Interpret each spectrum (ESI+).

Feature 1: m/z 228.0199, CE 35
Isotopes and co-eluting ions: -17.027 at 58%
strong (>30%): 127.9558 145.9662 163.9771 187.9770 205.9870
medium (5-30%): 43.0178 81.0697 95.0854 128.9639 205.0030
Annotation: Reads as inorganic or metal-containing ion. This scan alone may not settle the call. Confidence 0.78. RT = 9.3 min

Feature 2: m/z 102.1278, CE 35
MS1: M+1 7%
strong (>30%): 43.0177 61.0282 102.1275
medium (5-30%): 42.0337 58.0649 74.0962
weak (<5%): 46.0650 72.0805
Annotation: The ion is C6H16N+. Some main peaks are unassigned, so the spectrum may be mixed. RT = 9.2 min

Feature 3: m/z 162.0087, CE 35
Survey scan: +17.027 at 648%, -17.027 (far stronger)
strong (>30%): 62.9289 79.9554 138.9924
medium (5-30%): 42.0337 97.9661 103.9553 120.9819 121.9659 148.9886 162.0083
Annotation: Reads as inorganic or metal-containing ion. Confidence 0.80. RT = 9.3 min

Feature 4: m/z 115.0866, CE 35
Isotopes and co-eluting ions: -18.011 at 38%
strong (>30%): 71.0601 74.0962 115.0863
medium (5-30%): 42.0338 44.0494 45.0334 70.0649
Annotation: Tentatively 2-(4,5-dihydro-1H-imidazol-3-ium-3-yl)ethanol, OCC[N+]1=CNCC1 (C5H10N2O, [M+H]+). Confidence 0.50. RT = 9.3 min.
Peaks: m/z 115.0863 C5H11N2O+ (precursor) | m/z 71.0601 C3H7N2+ (loss of C2H4O) | m/z 70.0649 C4H8N+ (loss of CH3NO) | m/z 45.0334 C2H5O+ (loss of C3H6N2) | m/z 44.0494 C2H6N+ (loss of C3H5NO) | m/z 42.0338 C2H4N+ (loss of C3H7NO)
Possible structures for C5H11N2O [M+H]+ (probability): 2-(4,5-dihydro-1H-imidazol-3-ium-3-yl)ethanol, OCC[N+]1=CNCC1 (0.50) | none of these (0.50)

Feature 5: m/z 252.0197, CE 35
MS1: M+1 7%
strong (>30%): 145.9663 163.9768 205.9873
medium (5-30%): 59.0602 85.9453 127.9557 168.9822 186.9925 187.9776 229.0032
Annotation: Reads as inorganic or metal-containing ion. Confidence 0.80. RT = 9.3 min

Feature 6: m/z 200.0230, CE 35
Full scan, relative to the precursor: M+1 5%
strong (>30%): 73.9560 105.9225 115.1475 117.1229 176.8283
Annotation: Reads as inorganic or metal-containing ion. Confidence 0.65. RT = 9.4 min

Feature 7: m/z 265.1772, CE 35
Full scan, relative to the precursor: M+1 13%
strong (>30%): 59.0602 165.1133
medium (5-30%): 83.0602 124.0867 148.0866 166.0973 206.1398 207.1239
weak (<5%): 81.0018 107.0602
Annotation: Tentative formulas, best first: C12H21N6O+ 0.66. Top candidate: [M+H]+ of C12H20N6O. If C12H21N6O+: peaks explained: 207.1239 C10H15N4O+, 206.1398 C10H16N5+, 166.0973 C8H12N3O+, 165.1133 C8H13N4+, 148.0866 C8H10N3+, 124.0867 C6H10N3+, 107.0602 C6H7N2+, 83.0602 C4H7N2+, 59.0602 C2H7N2+. RT = 9.3 min

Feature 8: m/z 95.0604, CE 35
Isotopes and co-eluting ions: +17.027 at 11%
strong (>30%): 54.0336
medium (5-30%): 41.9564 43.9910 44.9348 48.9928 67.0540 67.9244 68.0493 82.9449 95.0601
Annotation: The ion is C5H7N2+. This scan alone may not settle the call. Confidence 0.97. RT = 9.4 min.
Peaks: m/z 95.0601 C5H7N2+ (precursor) | m/z 68.0493 C4H6N+ (loss of HCN) | m/z 54.0336 C3H4N+ (loss of C2H3N)

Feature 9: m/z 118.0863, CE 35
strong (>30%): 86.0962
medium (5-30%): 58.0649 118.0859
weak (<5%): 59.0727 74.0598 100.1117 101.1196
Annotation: The ion is C5H12NO2+. The spectrum may be mixed. RT = 9.3 min

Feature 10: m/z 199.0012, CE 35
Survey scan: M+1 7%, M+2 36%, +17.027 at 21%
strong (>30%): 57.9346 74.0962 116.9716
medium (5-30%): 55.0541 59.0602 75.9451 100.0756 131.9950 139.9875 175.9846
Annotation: Reads as inorganic or metal-containing ion. Confidence 0.80. RT = 9.4 min

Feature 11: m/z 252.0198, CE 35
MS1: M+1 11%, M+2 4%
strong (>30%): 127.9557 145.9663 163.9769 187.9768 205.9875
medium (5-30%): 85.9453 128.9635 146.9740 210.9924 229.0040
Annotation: Reads as inorganic or metal-containing ion. Confidence 0.80. RT = 9.4 min

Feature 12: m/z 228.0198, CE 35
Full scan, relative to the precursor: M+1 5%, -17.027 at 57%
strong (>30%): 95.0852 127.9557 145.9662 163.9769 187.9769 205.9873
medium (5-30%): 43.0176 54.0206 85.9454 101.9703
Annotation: Reads as inorganic or metal-containing ion. This scan alone may not settle the call. Confidence 0.78. RT = 9.3 min

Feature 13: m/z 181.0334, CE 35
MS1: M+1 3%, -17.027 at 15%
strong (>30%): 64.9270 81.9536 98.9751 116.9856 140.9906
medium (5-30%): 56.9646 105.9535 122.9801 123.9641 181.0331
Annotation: Reads as inorganic or metal-containing ion. Confidence 0.80. RT = 9.3 min

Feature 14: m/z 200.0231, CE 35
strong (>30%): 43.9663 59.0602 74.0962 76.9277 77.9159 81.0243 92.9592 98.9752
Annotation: Reads as inorganic or metal-containing ion. This scan alone may not settle the call. Confidence 0.78. RT = 9.3 min

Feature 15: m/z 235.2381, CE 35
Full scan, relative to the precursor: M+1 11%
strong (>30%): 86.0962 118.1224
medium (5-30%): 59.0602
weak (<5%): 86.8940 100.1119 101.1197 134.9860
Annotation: Tentative composition C12H31N2O2+. Confidence 0.58. RT = 9.3 min.
Peaks: m/z 118.1224 C6H16NO+ (loss of C6H15NO) | m/z 100.1119 C6H14N+ (loss of C6H17NO2) | m/z 86.0962 C5H12N+ (loss of C7H19NO2) | m/z 59.0602 C2H7N2+ (loss of C10H24O2)

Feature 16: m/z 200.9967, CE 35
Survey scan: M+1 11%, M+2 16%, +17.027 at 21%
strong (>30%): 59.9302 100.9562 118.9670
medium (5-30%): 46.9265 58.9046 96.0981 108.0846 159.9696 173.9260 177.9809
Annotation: Reads as inorganic or metal-containing ion. Confidence 0.80. RT = 9.4 min

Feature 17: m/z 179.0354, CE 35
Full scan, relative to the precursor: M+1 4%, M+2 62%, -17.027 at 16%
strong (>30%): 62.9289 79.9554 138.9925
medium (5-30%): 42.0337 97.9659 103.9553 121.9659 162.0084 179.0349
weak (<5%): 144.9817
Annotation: Precursor loses NH3 to 162.0084. RT = 9.3 min

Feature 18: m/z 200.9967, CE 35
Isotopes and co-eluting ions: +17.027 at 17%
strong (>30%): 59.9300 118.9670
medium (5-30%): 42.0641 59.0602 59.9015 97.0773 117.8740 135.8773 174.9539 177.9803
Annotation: Reads as inorganic or metal-containing ion. Confidence 0.80. RT = 9.3 min

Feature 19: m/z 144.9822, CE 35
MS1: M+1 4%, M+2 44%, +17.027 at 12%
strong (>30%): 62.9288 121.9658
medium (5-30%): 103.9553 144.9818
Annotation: Reads as inorganic or metal-containing ion. Confidence 0.80. RT = 9.4 min

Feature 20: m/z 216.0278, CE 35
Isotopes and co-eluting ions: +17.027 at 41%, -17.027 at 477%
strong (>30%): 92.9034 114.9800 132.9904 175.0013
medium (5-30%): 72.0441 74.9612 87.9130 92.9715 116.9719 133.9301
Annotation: Reads as inorganic or metal-containing ion. Confidence 0.80. RT = 9.3 min

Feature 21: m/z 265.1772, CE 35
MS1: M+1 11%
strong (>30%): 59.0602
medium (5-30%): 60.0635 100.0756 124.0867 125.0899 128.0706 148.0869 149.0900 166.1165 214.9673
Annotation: Fragments with one fitting formula: 148.0869 C8H10N3+, 124.0867 C6H10N3+, 100.0756 C5H10NO+, 59.0602 C2H7N2+. Tentative formulas, best first: C12H21N6O+ 0.18. RT = 9.4 min

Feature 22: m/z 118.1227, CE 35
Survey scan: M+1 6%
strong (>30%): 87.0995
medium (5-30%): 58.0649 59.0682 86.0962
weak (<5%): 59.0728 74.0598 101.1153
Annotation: Tentative composition C6H16NO+. Some main peaks are unassigned, so the spectrum may be mixed. RT = 9.3 min

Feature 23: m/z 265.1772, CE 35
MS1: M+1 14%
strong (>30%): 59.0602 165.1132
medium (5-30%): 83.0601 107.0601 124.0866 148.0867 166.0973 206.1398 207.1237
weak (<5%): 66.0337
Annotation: Tentative formulas, best first: C12H21N6O+ 0.66. Top candidate: [M+H]+ of C12H20N6O. If C12H21N6O+: fragment formulas: 207.1237 C10H15N4O+, 206.1398 C10H16N5+, 166.0973 C8H12N3O+, 165.1132 C8H13N4+, 148.0867 C8H10N3+, 124.0866 C6H10N3+, 107.0601 C6H7N2+, 83.0601 C4H7N2+, 66.0337 C4H4N+, 59.0602 C2H7N2+. RT = 9.3 min

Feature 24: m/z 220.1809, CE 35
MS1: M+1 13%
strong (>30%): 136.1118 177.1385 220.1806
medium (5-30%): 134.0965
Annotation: Ion C13H22N3+, likely [M+H]+ of C13H21N3; structure open. Confidence 0.78. RT = 9.3 min.
Peaks: m/z 220.1806 C13H22N3+ (precursor) | m/z 177.1385 C11H17N2+ (loss of C2H5N) | m/z 136.1118 C9H14N+ (loss of C4H8N2) | m/z 134.0965 C9H12N+ (loss of C4H10N2)
Possible structures for C13H21N3 [M+H]+ (probability): CN1CCc2c(c3c(n2C)CCN(C)C3)C1 (0.14) | 4-(1,3-dimethylimidazolidin-2-yl)-N,N-dimethylaniline, CN(C)c1ccc(C2N(C)CCN2C)cc1 (0.06) | none of these (0.80)

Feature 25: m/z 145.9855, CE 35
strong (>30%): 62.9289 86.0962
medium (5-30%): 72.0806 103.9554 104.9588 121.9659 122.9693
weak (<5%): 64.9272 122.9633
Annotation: Reads as inorganic or metal-containing ion. Confidence 0.80. RT = 9.3 min

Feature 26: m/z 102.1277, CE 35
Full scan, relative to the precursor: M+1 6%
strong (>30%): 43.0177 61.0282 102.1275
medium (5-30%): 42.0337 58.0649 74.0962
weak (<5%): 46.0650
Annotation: The ion is C6H16N+. Some main peaks are unassigned, so the spectrum may be mixed. RT = 9.3 min

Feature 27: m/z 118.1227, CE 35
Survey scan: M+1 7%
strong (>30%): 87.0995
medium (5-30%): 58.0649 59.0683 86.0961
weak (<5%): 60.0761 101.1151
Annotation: Tentative composition C6H16NO+. Some main peaks are unassigned, so the spectrum may be mixed. RT = 9.4 min

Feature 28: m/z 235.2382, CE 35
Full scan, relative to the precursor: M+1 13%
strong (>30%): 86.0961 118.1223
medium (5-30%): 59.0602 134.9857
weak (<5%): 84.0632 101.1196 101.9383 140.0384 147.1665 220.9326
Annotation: Tentative composition C12H31N2O2+. Confidence 0.58. RT = 9.4 min.
Peaks: m/z 118.1223 C6H16NO+ (loss of C6H15NO) | m/z 86.0961 C5H12N+ (loss of C7H19NO2) | m/z 59.0602 C2H7N2+ (loss of C10H24O2)

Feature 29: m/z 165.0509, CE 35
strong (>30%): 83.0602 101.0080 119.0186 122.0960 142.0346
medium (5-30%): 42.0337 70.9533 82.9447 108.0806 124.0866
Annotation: Unknown. RT = 9.2 min

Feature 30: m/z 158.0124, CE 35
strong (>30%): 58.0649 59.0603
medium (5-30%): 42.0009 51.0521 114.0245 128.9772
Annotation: No annotation. The spectrum may be mixed. RT = 9.3 min

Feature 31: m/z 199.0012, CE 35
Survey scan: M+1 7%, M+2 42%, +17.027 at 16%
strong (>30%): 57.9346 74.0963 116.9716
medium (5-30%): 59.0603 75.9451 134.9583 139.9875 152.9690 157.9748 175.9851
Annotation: Reads as inorganic or metal-containing ion. Confidence 0.80. RT = 9.3 min

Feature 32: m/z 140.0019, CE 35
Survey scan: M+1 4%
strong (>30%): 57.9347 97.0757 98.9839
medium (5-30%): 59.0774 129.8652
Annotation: Reads as inorganic or metal-containing ion. Confidence 0.65. RT = 9.3 min

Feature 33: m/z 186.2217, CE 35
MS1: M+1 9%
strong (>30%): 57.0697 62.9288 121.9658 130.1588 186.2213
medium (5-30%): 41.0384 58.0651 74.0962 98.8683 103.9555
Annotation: The ion is C12H28N+. Confidence 1.00. RT = 9.4 min.
Peaks: m/z 186.2213 C12H28N+ (precursor) | m/z 130.1588 C8H20N+ (loss of C4H8) | m/z 74.0962 C4H12N+ (loss of C8H16) | m/z 58.0651 C3H8N+ (loss of C9H20) | m/z 57.0697 C4H9+ (loss of C8H19N) | m/z 41.0384 C3H5+ (loss of C9H23N)

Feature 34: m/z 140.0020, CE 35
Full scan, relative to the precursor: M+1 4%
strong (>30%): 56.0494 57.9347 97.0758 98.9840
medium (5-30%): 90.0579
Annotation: Reads as inorganic or metal-containing ion. This scan alone may not settle the call. Confidence 0.78. RT = 9.2 min

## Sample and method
Species: Homo sapiens
Mass spectrometer: Thermo Orbitrap Fusion Lumos Tribrid
Material: CAR-T cells
Treatment: rapamycin (mTOR inhibitor)
Health: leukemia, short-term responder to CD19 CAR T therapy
Method: HILIC positive mode
Sample: outcome: Short term responders
Study: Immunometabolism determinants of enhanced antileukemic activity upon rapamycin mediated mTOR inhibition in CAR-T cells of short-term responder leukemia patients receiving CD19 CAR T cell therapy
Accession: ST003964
